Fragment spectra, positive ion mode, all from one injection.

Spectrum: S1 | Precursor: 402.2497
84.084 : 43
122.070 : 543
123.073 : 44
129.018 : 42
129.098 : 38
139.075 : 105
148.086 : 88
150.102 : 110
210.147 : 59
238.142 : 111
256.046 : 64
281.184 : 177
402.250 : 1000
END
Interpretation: [M+H]+ of C21H31N5O3; best candidate, uncertain: 6-hydroxy buspirone, O=C1CC2(CCCC2)C(O)C(=O)N1CCCCN1CCN(c2ncccn2)CC1. Likely class: Diazinanes. Estimated probability 0.63. Eluted at 3.4 min.
Peaks:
- 122.070 = C6H8N3+
- 139.075 = C8H11O2+
- 148.086 = C8H10N3+
- 150.102 = C8H12N3+
- 210.147 = C12H20NO2+ (loss of C9H12N4O)
- 238.142 = C13H20NO3+ (loss of C8H12N4)
- 281.184 = C15H25N2O3+ (loss of C6H7N3)
- 402.250 = precursor
Candidates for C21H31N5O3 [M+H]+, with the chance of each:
- 6-hydroxy buspirone, O=C1CC2(CCCC2)C(O)C(=O)N1CCCCN1CCN(c2ncccn2)CC1, p=63%
- O=C1CC2(CCC(O)C2)CC(=O)N1CCCCN1CCN(c2ncccn2)CC1, p=4%
- not listed, p=33%

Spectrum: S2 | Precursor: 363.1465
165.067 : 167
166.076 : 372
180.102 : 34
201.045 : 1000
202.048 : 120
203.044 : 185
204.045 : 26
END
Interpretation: Tentative formulas, best first: C19H24ClN2O3+ (score 0.10, explains 95%). Eluted at 3.6 min.

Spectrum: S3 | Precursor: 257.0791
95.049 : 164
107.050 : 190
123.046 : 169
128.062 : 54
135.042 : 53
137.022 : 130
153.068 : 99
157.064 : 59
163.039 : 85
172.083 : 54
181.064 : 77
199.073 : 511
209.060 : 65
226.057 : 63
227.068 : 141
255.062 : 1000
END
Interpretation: Ion formula probably C15H13O4+. May be an in-source fragment. Some main peaks are unassigned, so the spectrum may be mixed. Eluted at 3.9 min.

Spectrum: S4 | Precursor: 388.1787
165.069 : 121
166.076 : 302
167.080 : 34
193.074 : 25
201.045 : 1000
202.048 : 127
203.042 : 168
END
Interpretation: Ion C21H27ClN3O2+, likely [M+H]+ of C21H26ClN3O2; structure open. Estimated probability 0.72. Eluted at 4.6 min.
Peaks:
- 165.069 = C13H9+
- 166.076 = C13H10+•
- 201.045 = C13H10Cl+ (loss of C8H17N3O2)
Candidates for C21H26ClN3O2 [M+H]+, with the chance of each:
- NC(=O)COCCN1CCN(C(c2ccccc2)c2ccc(Cl)cc2)CC1, p=42%
- not listed, p=58%

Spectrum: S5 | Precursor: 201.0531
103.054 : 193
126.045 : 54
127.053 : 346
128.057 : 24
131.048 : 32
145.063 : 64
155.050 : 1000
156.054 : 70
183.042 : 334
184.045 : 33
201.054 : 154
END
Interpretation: Ion C12H9O3+, likely [M+H]+ of C12H8O3; structure open. Eluted at 5.7 min.

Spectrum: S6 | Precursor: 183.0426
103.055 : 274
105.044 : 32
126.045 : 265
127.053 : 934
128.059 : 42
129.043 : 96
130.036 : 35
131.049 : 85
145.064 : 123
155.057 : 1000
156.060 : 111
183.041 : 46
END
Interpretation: Reads as calcium adduct ion (CaC6H11N2O2+). Estimated probability 0.54. Eluted at 5.7 min.

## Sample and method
Sample origin: Homo sapiens
MS platform: impact
This injection: treatment: surgery (ileocolonic resection or colectomy); clinical group: ulcerative colitis; material: feces
Title: SEED Grants - IBD Fecal
